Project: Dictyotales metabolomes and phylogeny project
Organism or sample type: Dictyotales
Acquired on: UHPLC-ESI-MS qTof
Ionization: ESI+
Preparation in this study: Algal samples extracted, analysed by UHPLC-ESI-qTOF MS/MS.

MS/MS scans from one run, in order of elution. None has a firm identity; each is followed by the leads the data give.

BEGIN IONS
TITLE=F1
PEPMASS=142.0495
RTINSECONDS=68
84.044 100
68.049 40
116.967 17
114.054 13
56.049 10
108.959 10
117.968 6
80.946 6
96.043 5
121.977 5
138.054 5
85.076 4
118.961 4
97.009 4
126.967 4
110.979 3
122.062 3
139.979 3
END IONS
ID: Ion C6H8NO3+, likely [M+H]+ of C6H7NO3; structure open. (p = 0.82).
Peaks:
114.054 C5H8NO2+
96.043 C5H6NO+
84.044 C4H6NO+
68.049 C4H6N+
56.049 C3H6N+

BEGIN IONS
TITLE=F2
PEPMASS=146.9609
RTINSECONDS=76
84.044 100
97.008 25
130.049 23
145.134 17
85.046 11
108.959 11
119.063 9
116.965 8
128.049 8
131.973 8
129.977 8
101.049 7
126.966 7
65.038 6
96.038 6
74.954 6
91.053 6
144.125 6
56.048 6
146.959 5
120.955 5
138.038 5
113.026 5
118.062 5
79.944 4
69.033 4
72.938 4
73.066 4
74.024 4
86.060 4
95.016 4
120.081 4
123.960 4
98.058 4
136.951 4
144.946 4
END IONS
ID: Ion formula probably C2H5Cl2O3+. This ion alone may not settle the call. Some main peaks are unassigned, so the spectrum may be mixed.

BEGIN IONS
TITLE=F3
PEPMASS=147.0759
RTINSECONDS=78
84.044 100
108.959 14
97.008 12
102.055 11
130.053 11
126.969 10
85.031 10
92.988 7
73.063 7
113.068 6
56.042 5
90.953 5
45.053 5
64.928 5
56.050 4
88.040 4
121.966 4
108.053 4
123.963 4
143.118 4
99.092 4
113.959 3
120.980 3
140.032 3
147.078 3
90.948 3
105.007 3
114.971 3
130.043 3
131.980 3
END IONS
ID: Ion C5H11N2O3+, likely [M+H]+ of C5H10N2O3; structure open. (p = 0.90).
Peaks:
102.055 C4H8NO2+
88.040 C3H6NO2+
84.044 C4H6NO+
56.050 C3H6N+
Structure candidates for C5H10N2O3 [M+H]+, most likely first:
Glutamine, NC(=O)CCC(N)C(=O)O: 23%
not listed: 77%
